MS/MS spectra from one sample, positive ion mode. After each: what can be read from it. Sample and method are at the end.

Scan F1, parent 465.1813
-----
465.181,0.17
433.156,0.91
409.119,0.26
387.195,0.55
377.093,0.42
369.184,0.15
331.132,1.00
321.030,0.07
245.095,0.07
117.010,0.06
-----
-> Precursor loses CH4O to 433.156, C4H8 to 409.119. Tentative formulas, best first: C22H35KO6P+, score 0.27. It comes off at 4.2 min.

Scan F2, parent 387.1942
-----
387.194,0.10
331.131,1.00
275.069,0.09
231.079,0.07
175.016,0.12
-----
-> Precursor loses C4H8 to 331.131. Tentative formulas, best first: C19H32O6P+, score 0.43. It comes off at 4.2 min.

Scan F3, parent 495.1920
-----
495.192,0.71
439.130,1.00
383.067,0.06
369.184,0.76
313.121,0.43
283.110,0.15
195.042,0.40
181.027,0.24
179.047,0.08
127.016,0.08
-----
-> Precursor loses C4H8 to 439.130. Tentative formulas, best first: C21H37O9P2+, score 0.85. The first would be C21H36O9P2 as [M+H]+. Under C21H37O9P2+: peaks explained: 439.130 C17H29O9P2+, 383.067 C13H21O9P2+, 369.184 C19H30O5P+, 313.121 C15H22O5P+, 283.110 C14H20O4P+, 195.042 C6H12O5P+, 181.027 C5H10O5P+, 179.047 C6H12O4P+, 127.016 C2H8O4P+. It comes off at 4.3 min.

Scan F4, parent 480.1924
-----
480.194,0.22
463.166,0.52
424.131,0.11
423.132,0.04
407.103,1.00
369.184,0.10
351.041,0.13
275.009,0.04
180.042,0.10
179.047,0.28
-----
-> Precursor loses NH3 to 463.166. Tentative formulas, best first: C24H31N3NaO4S+, score 0.10. It comes off at 4.3 min.

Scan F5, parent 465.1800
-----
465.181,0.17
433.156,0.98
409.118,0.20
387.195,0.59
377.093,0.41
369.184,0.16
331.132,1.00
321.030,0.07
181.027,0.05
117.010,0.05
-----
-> Precursor loses C4H8 to 409.118. Tentative formulas, best first: C20H35O8P2+, score 0.33. It comes off at 4.4 min.

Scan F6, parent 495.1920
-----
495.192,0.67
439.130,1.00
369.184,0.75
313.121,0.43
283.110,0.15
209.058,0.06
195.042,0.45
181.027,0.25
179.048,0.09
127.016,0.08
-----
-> Precursor loses C4H8 to 439.130. Tentative formulas, best first: C21H37O9P2+, score 0.77. The first would be C21H36O9P2 as [M+H]+. Under C21H37O9P2+: fragment formulas: 439.130 C17H29O9P2+, 369.184 C19H30O5P+, 313.121 C15H22O5P+, 283.110 C14H20O4P+, 209.058 C7H14O5P+, 195.042 C6H12O5P+, 181.027 C5H10O5P+, 179.048 C6H12O4P+, 127.016 C2H8O4P+. It comes off at 4.4 min.

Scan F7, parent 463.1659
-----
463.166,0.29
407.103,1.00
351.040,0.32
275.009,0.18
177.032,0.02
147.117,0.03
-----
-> Precursor loses C4H8 to 407.103. Tentative formulas, best first: C21H27N4O6S+, score 0.14; C20H33O8P2+, score 0.13. It comes off at 4.5 min.

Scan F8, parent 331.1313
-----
331.132,1.00 C15H24O6P+ (precursor)
275.069,0.18 C11H16O6P+
231.079,0.21 C10H16O4P+
227.048,0.06 C10H12O4P+
181.027,0.02
175.016,0.62 C6H8O4P+
101.060,0.06 C5H9O2+
-----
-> Best ion formula, uncertain: C15H24O6P+. Confidence 0.50. It comes off at 4.5 min.
Possible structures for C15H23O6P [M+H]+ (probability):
CCCCOP(=O)(OCC1(CO)COC1)Oc1ccccc1 (in silico) (15%)
other (85%)

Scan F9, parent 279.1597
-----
279.156,0.20
261.222,0.04
261.186,0.05
223.076,0.06
149.024,1.00 C8H5O3+
137.097,0.03
123.117,0.03
121.102,0.03
109.102,0.06 C8H13+
95.086,0.05 C7H11+
-----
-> Ion C16H23O4+, likely [M+H]+ of C16H22O4; structure open. Class: Benzene and substituted derivatives. Confidence 0.95. It comes off at 4.6 min.
Possible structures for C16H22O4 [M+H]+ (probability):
Dibutyl phthalate, CCCCOC(=O)c1ccccc1C(=O)OCCCC (30%)
Diisobutyl phthalate, CC(C)COC(=O)c1ccccc1C(=O)OCC(C)C (7%)
MEHP, CCCCC(CC)COC(=O)c1ccccc1C(=O)O (5%)
other (58%)

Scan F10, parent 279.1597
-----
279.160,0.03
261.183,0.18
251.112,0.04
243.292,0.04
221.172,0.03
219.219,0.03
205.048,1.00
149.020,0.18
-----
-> The ion is C16H23O4+. This scan alone may not settle the call. Some main peaks are unassigned, so the spectrum may be mixed. It comes off at 4.6 min.

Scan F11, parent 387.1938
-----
387.195,0.11 C22H23N6O+ (precursor)
331.132,1.00 C18H15N6O+
275.069,0.09
231.079,0.08
175.016,0.12
-----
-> Best ion formula, uncertain: C22H23N6O+. This ion alone may not settle the call. Confidence 0.68. It comes off at 4.6 min.

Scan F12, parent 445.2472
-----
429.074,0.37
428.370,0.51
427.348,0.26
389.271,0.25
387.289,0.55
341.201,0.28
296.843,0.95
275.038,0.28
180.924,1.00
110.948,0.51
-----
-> Best ion formula, uncertain: C24H29N8O+. This ion alone may not settle the call. Some main peaks are unassigned, so the spectrum may be mixed. It comes off at 4.6 min.

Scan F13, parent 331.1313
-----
331.132,1.00 C15H24O6P+ (precursor)
275.069,0.19 C11H16O6P+
231.079,0.20 C10H16O4P+
227.048,0.06 C10H12O4P+
186.059,0.03
181.027,0.02
175.016,0.66 C6H8O4P+
145.105,0.03
101.060,0.06 C5H9O2+
-----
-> Best ion formula, uncertain: C15H24O6P+. Confidence 0.50. It comes off at 4.7 min.
Possible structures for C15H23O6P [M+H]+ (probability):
CCCCOP(=O)(OCC1(CO)COC1)Oc1ccccc1 (in silico) (15%)
other (85%)

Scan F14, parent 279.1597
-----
279.157,0.20 C16H23O4+ (precursor)
261.221,0.04
261.185,0.04
251.073,0.07
223.076,0.15
195.082,0.04
149.024,1.00 C8H5O3+
137.096,0.06 C9H13O+
123.117,0.04
109.101,0.04 C8H13+
-----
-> Ion C16H23O4+, likely [M+H]+ of C16H22O4; structure open. Confidence 0.94. It comes off at 4.7 min.
Possible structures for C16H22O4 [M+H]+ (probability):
Dibutyl phthalate, CCCCOC(=O)c1ccccc1C(=O)OCCCC (30%)
Diisobutyl phthalate, CC(C)COC(=O)c1ccccc1C(=O)OCC(C)C (7%)
MEHP, CCCCC(CC)COC(=O)c1ccccc1C(=O)O (5%)
other (58%)

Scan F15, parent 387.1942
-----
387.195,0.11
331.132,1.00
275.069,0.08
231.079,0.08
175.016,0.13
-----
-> Precursor loses C4H8 to 331.132. Tentative formulas, best first: C19H32O6P+, score 0.46. It comes off at 4.7 min.

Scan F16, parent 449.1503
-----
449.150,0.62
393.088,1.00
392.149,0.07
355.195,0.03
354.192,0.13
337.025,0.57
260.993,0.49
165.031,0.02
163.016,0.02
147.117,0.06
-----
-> Precursor loses C4H8 to 393.088. By mass alone: 147.117 C11H15+. It comes off at 4.8 min.

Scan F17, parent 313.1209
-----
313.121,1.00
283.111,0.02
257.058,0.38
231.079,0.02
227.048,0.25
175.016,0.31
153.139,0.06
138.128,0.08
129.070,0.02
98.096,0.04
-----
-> Precursor loses C4H8 to 257.058. By mass alone: 153.139 C9H17N2+, 138.128 C9H16N+, 98.096 C6H12N+. It comes off at 4.8 min.

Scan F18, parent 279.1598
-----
279.157,0.14 C16H23O4+ (precursor)
261.224,0.04
261.185,0.04
149.024,1.00 C8H5O3+
137.097,0.03
123.117,0.04
123.081,0.05 C8H11O+
109.101,0.04 C8H13+
107.086,0.03
95.086,0.03
-----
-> Ion C16H23O4+, likely [M+H]+ of C16H22O4; structure open. Class: Benzene and substituted derivatives. Confidence 0.96. It comes off at 4.9 min.
Possible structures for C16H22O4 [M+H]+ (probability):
Dibutyl phthalate, CCCCOC(=O)c1ccccc1C(=O)OCCCC (30%)
Diisobutyl phthalate, CC(C)COC(=O)c1ccccc1C(=O)OCC(C)C (7%)
MEHP, CCCCC(CC)COC(=O)c1ccccc1C(=O)O (5%)
other (58%)

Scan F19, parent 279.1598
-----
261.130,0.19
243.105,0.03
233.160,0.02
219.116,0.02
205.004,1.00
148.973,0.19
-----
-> The ion is C16H23O4+. This scan alone may not settle the call. Some main peaks are unassigned, so the spectrum may be mixed. It comes off at 4.9 min.

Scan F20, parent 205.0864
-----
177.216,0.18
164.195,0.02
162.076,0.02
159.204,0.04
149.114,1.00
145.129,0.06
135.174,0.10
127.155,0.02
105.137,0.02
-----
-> Best ion formula, uncertain: C12H13O3+. This scan alone may not settle the call. Some main peaks are unassigned, so the spectrum may be mixed. It comes off at 4.9 min.

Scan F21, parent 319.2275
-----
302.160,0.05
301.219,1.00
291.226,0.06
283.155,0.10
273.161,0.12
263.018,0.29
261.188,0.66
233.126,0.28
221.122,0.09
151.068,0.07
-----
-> Best ion formula, uncertain: C20H31O3+. Some main peaks are unassigned, so the spectrum may be mixed. It comes off at 4.9 min.

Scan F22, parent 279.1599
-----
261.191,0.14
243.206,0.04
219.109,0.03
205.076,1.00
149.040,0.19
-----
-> The ion is C16H23O4+. This scan alone may not settle the call. Some main peaks are unassigned, so the spectrum may be mixed. It comes off at 5.0 min.

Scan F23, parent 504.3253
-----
487.299,0.20 C29H44O4P+
431.236,0.69 C25H36O4P+
375.173,1.00 C21H28O4P+
319.110,0.06 C17H20O4P+
-----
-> Best ion formula, uncertain: C29H47NO4P+. Confidence 0.59. It comes off at 5.2 min.
Possible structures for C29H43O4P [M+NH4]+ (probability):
CC(C)(C)c1cc2c(c(C(C)(C)C)c1)OP(=O)(O)Oc1c(cc(C(C)(C)C)cc1C(C)(C)C)C2 (47%)
other (53%)

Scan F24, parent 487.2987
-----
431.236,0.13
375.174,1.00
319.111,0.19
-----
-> The ion is C29H44O4P+. It comes off at 5.2 min.

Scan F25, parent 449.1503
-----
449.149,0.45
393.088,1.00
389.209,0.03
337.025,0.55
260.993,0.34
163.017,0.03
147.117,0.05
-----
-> Precursor loses C4H8 to 393.088. Tentative formulas, best first: C20H25N4O6S+, score 0.16. It comes off at 5.2 min.

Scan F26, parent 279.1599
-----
279.156,0.11
261.186,0.02
261.147,0.03
221.117,0.02
191.105,0.03
149.024,1.00 C8H5O3+
137.096,0.04 C9H13O+
109.101,0.03
95.086,0.03
-----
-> [M+H]+ of C16H22O4; a weak lead is Dibutyl phthalate, CCCCOC(=O)c1ccccc1C(=O)OCCCC or something close to it. Confidence 0.51. It comes off at 5.2 min.
Possible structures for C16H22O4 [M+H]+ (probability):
Dibutyl phthalate, CCCCOC(=O)c1ccccc1C(=O)OCCCC (51%)
Diisobutyl phthalate, CC(C)COC(=O)c1ccccc1C(=O)OCC(C)C (7%)
MEHP, CCCCC(CC)COC(=O)c1ccccc1C(=O)O (5%)
other (37%)

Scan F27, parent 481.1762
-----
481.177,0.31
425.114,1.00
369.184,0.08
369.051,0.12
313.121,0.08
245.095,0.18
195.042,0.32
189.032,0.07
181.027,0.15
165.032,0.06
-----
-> Precursor loses C4H8 to 425.114. Tentative formulas, best first: C20H35O9P2+, score 0.38; C25H31NaO6P+, score 0.18. It comes off at 5.3 min.

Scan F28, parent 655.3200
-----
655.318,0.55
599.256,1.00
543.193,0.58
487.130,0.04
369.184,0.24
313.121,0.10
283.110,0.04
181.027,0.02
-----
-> Precursor loses C4H8 to 599.256. Tentative formulas, best first: C40H48O6P+, score 0.19. It comes off at 5.3 min.

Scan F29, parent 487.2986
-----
431.236,0.14 C25H36O4P+
375.173,1.00 C21H28O4P+
319.110,0.19 C17H20O4P+
-----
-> Tentatively CC(C)(C)c1cc2c(c(C(C)(C)C)c1)OP(=O)(O)Oc1c(cc(C(C)(C)C)cc1C(C)(C)C)C2 (C29H43O4P, [M+H]+). Class: Organic phosphoric acids and derivatives. Confidence 0.54. It comes off at 5.4 min.
Possible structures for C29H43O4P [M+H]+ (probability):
CC(C)(C)c1cc2c(c(C(C)(C)C)c1)OP(=O)(O)Oc1c(cc(C(C)(C)C)cc1C(C)(C)C)C2 (54%)
CC(C)(C)c1ccc2c(C(C)(C)C)c1Cc1c(C(C)(C)C)ccc(c1C(C)(C)C)OP(=O)(O)O2 (4%)
COP1(=O)Oc2c(cc(C(C)(C)C)cc2C(C)(C)C)-c2cc(C(C)(C)C)cc(C(C)(C)C)c2O1 (4%)
CC(C)(C)c1cc2c(c(C(C)(C)C)c1)Cc1c(cc(C(C)(C)C)cc1C(C)(C)C)OP(=O)(O)O2 (4%)
other (34%)

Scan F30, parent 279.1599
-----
279.156,0.13
261.221,0.02
191.104,0.02
149.024,1.00 C8H5O3+
123.117,0.02
123.081,0.02
109.101,0.03
-----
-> [M+H]+ of C16H22O4; a weak lead is Dibutyl phthalate, CCCCOC(=O)c1ccccc1C(=O)OCCCC or something close to it. Confidence 0.51. It comes off at 5.4 min.
Possible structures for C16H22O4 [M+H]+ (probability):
Dibutyl phthalate, CCCCOC(=O)c1ccccc1C(=O)OCCCC (51%)
Diisobutyl phthalate, CC(C)COC(=O)c1ccccc1C(=O)OCC(C)C (7%)
MEHP, CCCCC(CC)COC(=O)c1ccccc1C(=O)O (5%)
other (37%)

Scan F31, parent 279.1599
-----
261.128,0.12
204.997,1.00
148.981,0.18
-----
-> The ion is C16H23O4+. This scan alone may not settle the call. Some main peaks are unassigned, so the spectrum may be mixed. It comes off at 5.4 min.

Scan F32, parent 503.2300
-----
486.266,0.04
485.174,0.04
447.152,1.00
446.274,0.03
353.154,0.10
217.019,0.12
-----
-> Best ion formula, uncertain: C28H31N4O5+. This scan alone may not settle the call. Some main peaks are unassigned, so the spectrum may be mixed. It comes off at 5.4 min.

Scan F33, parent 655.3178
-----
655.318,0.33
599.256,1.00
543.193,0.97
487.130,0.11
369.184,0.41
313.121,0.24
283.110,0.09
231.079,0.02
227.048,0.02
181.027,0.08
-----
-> Precursor loses C4H8 to 599.256. Tentative formulas, best first: C33H53O9P2+, score 0.21. It comes off at 5.5 min.

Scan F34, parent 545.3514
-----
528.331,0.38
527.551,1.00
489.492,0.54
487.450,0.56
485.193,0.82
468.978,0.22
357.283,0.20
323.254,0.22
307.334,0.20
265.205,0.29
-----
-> Best ion formula, uncertain: C31H50N2O4P+. This ion alone may not settle the call. Some main peaks are unassigned, so the spectrum may be mixed. It comes off at 5.5 min.

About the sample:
Species: Homo sapiens
Mass spectrometer: LTQ Velos ETD
Study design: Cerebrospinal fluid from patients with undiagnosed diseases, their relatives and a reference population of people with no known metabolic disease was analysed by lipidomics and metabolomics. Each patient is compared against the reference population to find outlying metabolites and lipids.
Sample metadata: clinical group: reference population, no known metabolic disease; material: cerebrospinal fluid; method: LC-MS/MS lipidomics, positive mode
Dataset: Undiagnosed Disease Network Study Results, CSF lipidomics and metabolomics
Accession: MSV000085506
